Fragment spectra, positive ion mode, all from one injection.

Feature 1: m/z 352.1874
{"mz": [72.0824,120.0812,159.1132,166.0869,167.0905,187.1084,193.0499,207.1134,235.1067,253.1189], "height": [1467,7378,3643,10000,815,822,1450,2263,662,4507], "ann": ["","","C7H15N2O2+ (loss of C10H11NO3)","C9H12NO2+ (loss of C8H14N2O3)","","C8H15N2O3+ (loss of C9H11NO2)","C10H9O4+ (loss of C7H17N3O)","C11H15N2O2+ (loss of C6H11NO3)","","C12H17N2O4+ (loss of C5H9NO)"]}
Which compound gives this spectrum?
[M+H]+ of C17H25N3O5; a weak lead is Val-Ser-Phe, CC(C)C(N)C(=O)NC(CO)C(=O)NC(Cc1ccccc1)C(=O)O or something close to it. Estimated probability 0.55. Elutes at 3.3 min.
Candidates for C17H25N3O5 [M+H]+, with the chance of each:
Val-Ser-Phe, CC(C)C(N)C(=O)NC(CO)C(=O)NC(Cc1ccccc1)C(=O)O 0.55
other 0.45

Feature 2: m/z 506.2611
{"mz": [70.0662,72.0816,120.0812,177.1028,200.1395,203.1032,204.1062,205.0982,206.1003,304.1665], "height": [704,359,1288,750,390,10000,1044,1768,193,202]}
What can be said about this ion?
Low-mass fragments fit 70.0662 C4H8N+. Elutes at 3.5 min.

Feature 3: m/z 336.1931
{"mz": [72.0837,120.0815,121.0860,126.0926,189.1263,195.0887,219.1490,251.0204,267.0200,269.0338], "height": [338,10000,1417,486,432,646,1544,287,473,1665], "ann": ["","","","C7H12NO+","","","C13H19N2O+ (loss of C4H7NO3)","","",""]}
What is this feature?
[M+H]+ of C17H25N3O4; a weak lead is Phe-Ala-Val, CC(NC(=O)C(N)Cc1ccccc1)C(=O)NC(C(=O)O)C(C)C or something close to it. Estimated probability 0.51. Elutes at 2.2 min.
Candidates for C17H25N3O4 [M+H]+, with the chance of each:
Phe-Ala-Val, CC(NC(=O)C(N)Cc1ccccc1)C(=O)NC(C(=O)O)C(C)C 0.34
Phe-Val-Ala, CC(NC(=O)C(NC(=O)C(N)Cc1ccccc1)C(C)C)C(=O)O 0.18
Ala-Phe-Val, CC(N)C(=O)NC(Cc1ccccc1)C(=O)NC(C(=O)O)C(C)C 0.05
Val-Phe-Ala, CC(NC(=O)C(Cc1ccccc1)NC(=O)C(N)C(C)C)C(=O)O 0.05
other 0.38

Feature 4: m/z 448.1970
{"mz": [123.0446,147.0443,153.0556,165.0551,166.0588,177.0561,195.0652,207.0660,317.1025,318.1056], "height": [1578,883,454,10000,945,196,523,758,6191,1180], "ann": ["C7H7O2+","C9H7O2+","C8H9O3+","","","","","","C13H18KN4O3+ (loss of C6H13NO2)",""]}
Best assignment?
Ion formula probably C19H31KN5O5+. Another ion of the same compound would help confirm this. Estimated probability 0.80. Elutes at 3.6 min.

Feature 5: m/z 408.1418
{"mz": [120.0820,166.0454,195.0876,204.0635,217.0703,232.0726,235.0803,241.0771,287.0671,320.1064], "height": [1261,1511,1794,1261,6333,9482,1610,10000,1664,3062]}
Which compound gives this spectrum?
Not annotated. Elutes at 2.2 min.

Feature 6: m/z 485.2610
{"mz": [86.0976,129.0679,132.1027,166.0853,194.0804,197.1289,198.1322,243.1334,244.1404,245.1861], "height": [4202,1466,5161,912,969,10000,1005,6919,1069,7607], "ann": ["C5H12N+","","C6H14NO2+","","","C10H17N2O2+","","","","C12H25N2O3+"]}
Best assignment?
Ion formula probably C22H37N4O8+. This scan alone may not settle the call. Estimated probability 0.84. Elutes at 2.7 min.

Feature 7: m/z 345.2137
{"mz": [86.0973,127.0882,152.0715,157.1337,173.0931,183.1130,198.0770,211.0880,215.1040,232.1277], "height": [10000,2844,6768,3037,6025,3381,9136,2717,4463,3218], "ann": ["C5H12N+","C6H11N2O+","C8H10NO2+ (loss of C7H19N3O3)","C8H17N2O+ (loss of C7H12N2O4)","C7H13N2O3+ (loss of C8H16N2O2)","C9H15N2O2+ (loss of C6H14N2O3)","C9H12NO4+ (loss of C6H17N3O)","","C9H15N2O4+ (loss of C6H14N2O)",""]}
What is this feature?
Ion formula probably C15H29N4O5+. Estimated probability 0.69. Elutes at 2.8 min.
Candidates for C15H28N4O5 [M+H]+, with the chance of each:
Ile-Asn-Val, CCC(C)C(N)C(=O)NC(CC(N)=O)C(=O)NC(C(=O)O)C(C)C 0.21
Leu-Asn-Val, CC(C)CC(N)C(=O)NC(CC(N)=O)C(=O)NC(C(=O)O)C(C)C 0.10
CCCC(NC(=O)C(CC(N)=O)NC(=O)C(N)C(C)CC)C(=O)O (in silico) 0.03
other 0.66

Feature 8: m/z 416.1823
{"mz": [86.0965,120.0813,136.0762,157.1007,165.0545,182.0820,183.1499,207.1125,229.1562,269.1148], "height": [1699,10000,2429,2018,2440,2703,3237,1854,3816,1707], "ann": ["C5H12N+","","C8H10NO+","","C9H9O3+","C9H12NO3+","C10H19N2O+","C11H15N2O2+","C11H21N2O3+ (loss of C10H5NO3)","C12H17N2O5+ (loss of C9H9NO)"]}
Identity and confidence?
Ion formula probably C21H26N3O6+. Estimated probability 0.66. Elutes at 3.4 min.
Candidates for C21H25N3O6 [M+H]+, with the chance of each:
Phe-Ser-Tyr, NC(Cc1ccccc1)C(=O)NC(CO)C(=O)NC(Cc1ccc(O)cc1)C(=O)O 0.19
Ser-Phe-Tyr, NC(CO)C(=O)NC(Cc1ccccc1)C(=O)NC(Cc1ccc(O)cc1)C(=O)O 0.14
Phe-Tyr-Ser, NC(Cc1ccccc1)C(=O)NC(Cc1ccc(O)cc1)C(=O)NC(CO)C(=O)O 0.08
other 0.59

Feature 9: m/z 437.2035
{"mz": [72.0819,120.0813,127.0502,145.0616,166.0868,169.0971,173.0568,187.1077,226.1194,265.1555], "height": [7476,9546,10000,7617,6274,2336,7998,5312,2250,2781], "ann": ["C4H10N+","","C5H7N2O2+","C5H9N2O3+","C9H12NO2+","C8H13N2O2+","C6H9N2O4+","C8H15N2O3+","C10H16N3O3+","C14H21N2O3+ (loss of C6H8N2O4)"]}
Identity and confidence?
C20H29N4O7+; most likely C20H28N4O7 as [M+H]+. No structure assigned. Estimated probability 0.82. Elutes at 3.3 min.

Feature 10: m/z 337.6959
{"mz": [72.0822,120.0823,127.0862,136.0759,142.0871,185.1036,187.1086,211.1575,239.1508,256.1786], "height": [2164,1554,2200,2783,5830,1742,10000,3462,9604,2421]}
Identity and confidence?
Unassigned. Elutes at 2.0 min.

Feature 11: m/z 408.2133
{"mz": [86.0970,103.0397,120.0809,123.0451,127.0391,145.0497,165.0551,230.1393,233.1650,317.1028], "height": [2141,3118,10000,1599,5483,2820,8691,1355,2800,3201], "ann": ["C5H12N+","C4H7O3+","","C7H7O2+","C6H7O3+","C6H9O4+","C9H9O3+","C11H20NO4+ (loss of C9H10N2O2)","C14H21N2O+ (loss of C6H9NO5)",""]}
Annotation?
Ion formula probably C20H30N3O6+. Estimated probability 0.61. Elutes at 3.0 min.
Candidates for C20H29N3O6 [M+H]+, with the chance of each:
Phe-Leu-Glu, CC(C)CC(NC(=O)C(N)Cc1ccccc1)C(=O)NC(CCC(=O)O)C(=O)O 0.14
Phe-Glu-Ile, CCC(C)C(NC(=O)C(CCC(=O)O)NC(=O)C(N)Cc1ccccc1)C(=O)O 0.06
Phe-Glu-Leu, CC(C)CC(NC(=O)C(CCC(=O)O)NC(=O)C(N)Cc1ccccc1)C(=O)O 0.04
Leu-Phe-Glu, CC(C)CC(N)C(=O)NC(Cc1ccccc1)C(=O)NC(CCC(=O)O)C(=O)O 0.04
Phe-Ile-Glu, CCC(C)C(NC(=O)C(N)Cc1ccccc1)C(=O)NC(CCC(=O)O)C(=O)O 0.03
other 0.69

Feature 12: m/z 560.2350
{"mz": [136.0765,137.0796,147.0436,147.0781,193.0967,221.0915,223.1086,224.1126,251.1027,310.1401], "height": [10000,872,1339,787,667,1881,8042,952,2367,2034], "ann": ["C8H10NO+","","C7H5N3O+•","","","","C11H15N2O3+","","","C14H20N3O5+"]}
What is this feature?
Ion formula probably C26H34N5O9+. Estimated probability 0.61. Elutes at 2.5 min.

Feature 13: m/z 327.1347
{"mz": [70.0652,107.0491,108.0547,114.0420,119.0509,136.0768,137.0792,221.0910,229.1539,254.1172], "height": [594,3818,401,1166,595,10000,521,695,2438,666], "ann": ["C4H8N+","C7H7O+","","","","C8H10NO+ (loss of C10H9NO3)","","","","C16H16NO2+ (loss of C2H3NO2)"]}
What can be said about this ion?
[M+H]+ of C18H18N2O4; probably O=C1NC(Cc2ccc(O)cc2)C(=O)NC1Cc1ccc(O)cc1 or a near isomer. Class: Carboxylic acids and derivatives. Estimated probability 0.75. Elutes at 2.0 min.
Candidates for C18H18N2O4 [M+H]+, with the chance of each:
O=C1NC(Cc2ccc(O)cc2)C(=O)NC1Cc1ccc(O)cc1 0.75
other 0.25

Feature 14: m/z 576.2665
{"mz": [70.0664,169.1343,197.1287,278.1146,287.0551,296.1248,367.1977,378.2030,395.1918,409.0911], "height": [1469,10000,2253,3130,1548,5654,2856,1487,1044,1170], "ann": ["C4H8N+","C9H17N2O+","C10H17N2O2+","C13H16N3O4+","","C13H18N3O5+","","C19H28N3O5+ (loss of C8H10N2O4)","",""]}
What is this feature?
C27H38N5O9+; most likely C27H37N5O9 as [M+H]+. No structure assigned. Estimated probability 0.78. Elutes at 3.5 min.
Candidates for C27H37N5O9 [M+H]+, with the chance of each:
CC(C)C(NC(=O)C1CCCN1C(=O)C(CO)NC(=O)C1CCC(=O)N1)C(=O)NC(Cc1ccc(O)cc1)C(=O)O (in silico) 0.11
other 0.89

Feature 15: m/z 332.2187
{"mz": [72.0823,116.0708,134.0817,142.1221,144.0671,149.0598,171.1498,187.1460,215.1421,233.1526], "height": [4509,1230,6509,1071,1017,3647,10000,4343,1265,1249], "ann": ["","C5H10NO2+","C5H12NO3+ (loss of C10H18N2O2)","","C6H10NO3+ (loss of C9H20N2O2)","C9H9O2+ (loss of C6H21N3O3)","C9H19N2O+ (loss of C6H11NO4)","C9H19N2O2+ (loss of C6H11NO3)","C13H17N3+•","C13H19N3O+•"]}
What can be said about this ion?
Ion formula probably C15H30N3O5+. Estimated probability 0.83. Elutes at 2.0 min.

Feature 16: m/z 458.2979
{"mz": [86.0976,130.0509,147.0771,171.1501,185.1658,186.1688,213.1602,214.1636,229.1196,246.1454], "height": [2148,3081,10000,644,6450,760,5244,710,566,4421], "ann": ["C5H12N+","C5H8NO3+","C5H11N2O3+","C9H19N2O+","C10H21N2O+","","C11H21N2O2+","","C10H17N2O4+","C10H20N3O4+"]}
Best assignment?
[M+H]+ of C21H39N5O6; a weak lead is CCC(C)C(NC(=O)C(NC(=O)C(N)C(C)C)C(C)C)C(=O)NC(CCC(N)=O)C(=O)O or something close to it. Estimated probability 0.51. Elutes at 2.0 min.

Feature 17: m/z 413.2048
{"mz": [70.0681,123.0457,126.0538,136.0763,147.0429,169.1325,171.0758,215.1393,216.1411,250.1200], "height": [1141,1016,948,1293,1553,1376,2324,10000,1892,1302], "ann": ["","C7H7O2+","","C8H10NO+","C7H5N3O+•","","","C10H19N2O3+ (loss of C8H10N2O4)","","C12H16N3O3+ (loss of C6H13NO4)"]}
Identity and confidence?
Ion formula probably C18H29N4O7+. Estimated probability 0.85. Elutes at 2.3 min.

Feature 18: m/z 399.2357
{"mz": [112.0880,136.0760,181.0989,209.0927,251.1147,268.1414,271.1780,286.1517,287.1548,399.2357], "height": [959,1737,1066,1960,905,1075,924,10000,1185,5664], "ann": ["C5H10N3+","C8H10NO+","C9H13N2O2+","C10H13N2O3+ (loss of C7H18N4O2)","C11H15N4O3+ (loss of C6H16N2O2)","C11H18N5O3+ (loss of C6H13NO2)","C12H23N4O3+ (loss of C5H8N2O2)","C11H20N5O4+ (loss of C6H11NO)","","C17H31N6O5+ precursor"]}
Identity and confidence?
C17H31N6O5+; most likely C17H30N6O5 as [M+H]+. No structure assigned. Estimated probability 0.77. Elutes at 2.0 min.

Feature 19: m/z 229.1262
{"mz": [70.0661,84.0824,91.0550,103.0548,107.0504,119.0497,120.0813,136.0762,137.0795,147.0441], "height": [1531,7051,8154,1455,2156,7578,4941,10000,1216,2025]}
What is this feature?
Low-mass fragments fit 70.0661 C4H8N+. Elutes at 3.0 min.

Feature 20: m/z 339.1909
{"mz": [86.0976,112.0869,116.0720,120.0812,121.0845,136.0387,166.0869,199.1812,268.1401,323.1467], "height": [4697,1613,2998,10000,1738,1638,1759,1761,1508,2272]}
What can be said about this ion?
Low-mass fragments fit 116.0720 C5H10NO2+, 112.0869 C5H10N3+, 86.0976 C5H12N+. Elutes at 3.2 min.

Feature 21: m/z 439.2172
{"mz": [85.0296,99.0448,103.0398,109.0285,120.0817,127.0397,136.0768,145.0499,163.0603,357.1813], "height": [1365,1260,4873,768,797,10000,884,5747,1888,1026], "ann": ["C4H5O2+","C5H7O2+","C4H7O3+","C6H5O2+","","C6H7O3+","","C6H9O4+","C6H11O5+",""]}
Identity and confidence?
C19H35O11+; most likely C19H34O11 as [M+H]+. No structure assigned. Estimated probability 0.70. Elutes at 3.6 min.

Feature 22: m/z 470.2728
{"mz": [112.0887,115.0867,158.0929,197.1293,225.1243,229.1288,399.2360,400.2400,411.2277,470.2723], "height": [701,652,713,3711,1077,2205,5366,1332,681,10000], "ann": ["","C5H11N2O+","C6H12N3O2+","C10H17N2O2+","C11H17N2O3+","C7H15N7O2+•","C17H31N6O5+ (loss of C3H5NO)","","C19H31N4O6+ (loss of CH5N3)","C20H36N7O6+ precursor"]}
What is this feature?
Ion formula probably C20H36N7O6+. Estimated probability 0.51. Elutes at 2.6 min.

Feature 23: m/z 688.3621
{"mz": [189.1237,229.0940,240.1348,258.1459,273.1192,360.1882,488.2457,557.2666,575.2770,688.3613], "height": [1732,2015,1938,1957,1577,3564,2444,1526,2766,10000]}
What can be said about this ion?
Unassigned. Elutes at 3.2 min.

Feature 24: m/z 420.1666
{"mz": [86.0973,123.0456,165.0555,166.0578,173.1291,185.1654,192.0661,207.0657,317.1024,318.1050], "height": [1957,1876,10000,1244,3105,1267,1017,1020,4685,932], "ann": ["","C7H7O2+","C9H9O3+","","","","C10H10NO3+","C11H11O4+","C17H17O6+ (loss of C4H9NO2)",""]}
Best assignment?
Ion formula probably C21H26NO8+. Estimated probability 0.63. Elutes at 2.8 min.

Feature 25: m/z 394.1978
{"mz": [86.0975,120.0813,121.0847,163.1248,187.1453,232.1449,233.1656,234.1683,281.1131,282.1152], "height": [2269,10000,872,670,486,293,1554,294,1541,229], "ann": ["C5H12N+","","","C10H15N2+","C9H19N2O2+","","C14H21N2O+ (loss of C5H7NO5)","","C13H17N2O5+ (loss of C6H11NO)",""]}
What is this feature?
C19H28N3O6+; most likely C19H27N3O6 as [M+H]+. No structure assigned. Estimated probability 0.98. Elutes at 2.9 min.
Candidates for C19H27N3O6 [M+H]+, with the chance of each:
Leu-Phe-Asp, CC(C)CC(N)C(=O)NC(Cc1ccccc1)C(=O)NC(CC(=O)O)C(=O)O 0.18
Ile-Phe-Asp, CCC(C)C(N)C(=O)NC(Cc1ccccc1)C(=O)NC(CC(=O)O)C(=O)O 0.05
other 0.77

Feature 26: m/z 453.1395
{"mz": [123.0444,139.0382,147.0445,151.0393,163.0399,165.0555,181.0494,205.0505,247.0609,303.0859], "height": [6309,1924,2761,2402,10000,2654,2791,5518,2554,2336], "ann": ["C7H7O2+","","C9H7O2+","C8H7O3+","C9H7O3+","C9H9O3+","C9H9O4+","C11H9O4+","C13H11O5+","C16H15O6+ (loss of C5H10O5)"]}
Which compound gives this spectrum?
[M+H]+ of C21H24O11; a weak lead is Catechin 6-C-glucoside, OCC1OC(c2c(O)cc3c(c2O)CC(O)C(c2ccc(O)c(O)c2)O3)C(O)C(O)C1O or something close to it. Estimated probability 0.52. Elutes at 2.8 min.
Candidates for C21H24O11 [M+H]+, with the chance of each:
Catechin 6-C-glucoside, OCC1OC(c2c(O)cc3c(c2O)CC(O)C(c2ccc(O)c(O)c2)O3)C(O)C(O)C1O 0.19
epicatechin 8-C-beta-D-glucopyranoside, OCC1OC(c2c(O)cc(O)c3c2OC(c2ccc(O)c(O)c2)C(O)C3)C(O)C(O)C1O 0.05
other 0.76

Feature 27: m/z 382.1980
{"mz": [86.0975,110.0717,120.0816,136.0753,165.0547,173.1289,182.0817,183.1480,223.1080,269.1144], "height": [6606,1582,1841,8477,4729,3896,10000,1608,2781,4614], "ann": ["C5H12N+","C5H8N3+","","","C9H9O3+","C8H17N2O2+","C9H12NO3+","","C11H15N2O3+ (loss of C7H13NO3)","C12H17N2O5+ (loss of C6H11NO)"]}
Best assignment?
C18H28N3O6+; most likely C18H27N3O6 as [M+H]+. No structure assigned. Class: Polypeptides. Estimated probability 0.96. Elutes at 2.8 min.
Candidates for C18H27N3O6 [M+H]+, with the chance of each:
Leu-Ser-Tyr, CC(C)CC(N)C(=O)NC(CO)C(=O)NC(Cc1ccc(O)cc1)C(=O)O 0.14
Ile-Ser-Tyr, CCC(C)C(N)C(=O)NC(CO)C(=O)NC(Cc1ccc(O)cc1)C(=O)O 0.08
other 0.78

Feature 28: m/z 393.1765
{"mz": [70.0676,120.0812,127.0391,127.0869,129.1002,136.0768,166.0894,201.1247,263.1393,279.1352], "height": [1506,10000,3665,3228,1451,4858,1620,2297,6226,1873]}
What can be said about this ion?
Low-mass fragments fit 136.0768 C8H10NO+. Elutes at 3.2 min.

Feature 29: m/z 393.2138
{"mz": [117.1020,120.0812,165.0544,166.0871,194.0818,216.0881,231.1130,276.1343,277.1208,300.1097], "height": [4548,5503,3650,7783,3335,7056,5020,10000,4761,4414], "ann": ["C5H13N2O+","","","C9H12NO2+","C10H12NO3+ (loss of C9H17N3O2)","C9H14NO5+ (loss of C10H15N3)","C13H15N2O2+ (loss of C6H14N2O3)","C14H18N3O3+ (loss of C5H11NO2)","C14H17N2O4+ (loss of C5H12N2O)",""]}
Which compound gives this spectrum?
Ion formula probably C19H29N4O5+. Estimated probability 0.61. Elutes at 3.3 min.
Candidates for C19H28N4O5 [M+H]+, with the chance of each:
Val-Gln-Phe, CC(C)C(N)C(=O)NC(CCC(N)=O)C(=O)NC(Cc1ccccc1)C(=O)O 0.09
Gln-Val-Phe, CC(C)C(NC(=O)C(N)CCC(N)=O)C(=O)NC(Cc1ccccc1)C(=O)O 0.06
CCCC(N)C(=O)NC(CCC(N)=O)C(=O)NC(Cc1ccccc1)C(=O)O (in silico) 0.04
CC(C)C(N)C(=O)NC(=O)CCC(N)C(=O)NC(Cc1ccccc1)C(=O)O (in silico) 0.03
other 0.78

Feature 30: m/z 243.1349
{"mz": [84.0457,85.0506,86.0981,91.0526,96.0843,129.0668,152.0705,152.1113,169.1375,197.1289], "height": [10000,945,6963,571,462,4224,598,864,1234,4216], "ann": ["C4H6NO+ (loss of C7H13NO3)","","","","","C5H9N2O2+ (loss of C6H10O2)","C8H10NO2+ (loss of C3H9NO2)","","","C10H17N2O2+ (loss of CH2O2)"]}
Annotation?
C11H19N2O4+; most likely C11H18N2O4 as [M+H]+. No structure assigned. Estimated probability 0.81. Elutes at 2.1 min.
Candidates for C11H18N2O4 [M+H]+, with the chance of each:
3-(5-butan-2-yl-3,6-dioxopiperazin-2-yl)propanoic acid, CCC(C)C1NC(=O)C(CCC(=O)O)NC1=O 0.07
PyroglutamylIsoleucine, CCC(C)C(NC(=O)C1CCC(=O)N1)C(=O)O 0.06
Pyroglutamylleucine, CC(C)CC(NC(=O)C1CCC(=O)N1)C(=O)O 0.05
other 0.82

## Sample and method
Source given for the study: food metagenome
Instrument: maXis
Extract: ethanol-water
Material: beverage
Method: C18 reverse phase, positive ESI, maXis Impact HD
Project: GFOP - Food - Plate1-26;28
MassIVE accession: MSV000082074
